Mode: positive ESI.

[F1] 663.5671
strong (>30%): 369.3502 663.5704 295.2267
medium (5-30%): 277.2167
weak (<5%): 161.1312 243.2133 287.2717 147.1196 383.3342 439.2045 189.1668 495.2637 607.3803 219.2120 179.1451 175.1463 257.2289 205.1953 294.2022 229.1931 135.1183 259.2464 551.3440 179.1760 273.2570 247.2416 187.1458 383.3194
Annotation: Ion C45H75O3+, likely [M+H]+ of C45H74O3; structure open. Class: Steroids and steroid derivatives. RT = 9.4 min.
Annotated peaks: m/z 161.1312 C12H17+ | m/z 277.2167 C18H29O2+ | m/z 295.2267 C18H31O3+ | m/z 369.3502 C27H45+ | m/z 663.5704 C45H75O3+ (precursor)
Chance of each structure for C45H74O3 [M+H]+: 0.14 CCCCCc1oc(CCCCCCC(=O)OC2CCC3(C)C(=CCC4C3CCC3(C)C(C(C)CCCC(C)C)CCC43)C2)c(C)c1C | 0.86 something else

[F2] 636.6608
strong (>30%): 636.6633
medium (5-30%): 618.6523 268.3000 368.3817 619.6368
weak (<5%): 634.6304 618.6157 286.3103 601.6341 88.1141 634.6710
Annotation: [M+H]+ of C42H85NO2; a weak lead is N-[(2S,3R)-3-hydroxyoctadecan-2-yl]tetracosanamide, CCCCCCCCCCCCCCCCCCCCCCCC(=O)NC(C)C(O)CCCCCCCCCCCCCCC or something close to it. RT = 9.3 min.
Annotated peaks: m/z 268.3000 C18H38N+ | m/z 286.3103 C18H40NO+ | m/z 618.6523 C42H84NO+ loss of H2O | m/z 619.6368 C42H83O2+ loss of NH3 | m/z 636.6633 C42H86NO2+ (precursor)
Chance of each structure for C42H85NO2 [M+H]+: 0.52 N-[(2S,3R)-3-hydroxyoctadecan-2-yl]tetracosanamide, CCCCCCCCCCCCCCCCCCCCCCCC(=O)NC(C)C(O)CCCCCCCCCCCCCCC | 0.05 N-(1-hydroxyoctadecan-2-yl)tetracosanamide, CCCCCCCCCCCCCCCCCCCCCCCC(=O)NC(CO)CCCCCCCCCCCCCCCC | 0.43 something else

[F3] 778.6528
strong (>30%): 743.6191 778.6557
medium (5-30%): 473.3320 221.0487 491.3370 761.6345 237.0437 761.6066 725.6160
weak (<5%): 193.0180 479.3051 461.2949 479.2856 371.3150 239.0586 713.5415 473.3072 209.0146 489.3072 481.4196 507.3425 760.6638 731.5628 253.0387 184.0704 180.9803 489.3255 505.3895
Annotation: Tentative composition C47H88NO7+. This spectrum alone may not be enough to confirm it. RT = 9.5 min.
Annotated peaks: m/z 743.6191 C47H83O6+ loss of H2O + NH3 | m/z 761.6345 C47H85O7+ loss of NH3 | m/z 778.6557 C47H88NO7+ (precursor)

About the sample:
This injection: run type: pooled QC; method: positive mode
Study: Metabolomics Workbench ST000669 - GNPS - Characterization of Retinal Exudates in Coats Disease - lipid profile
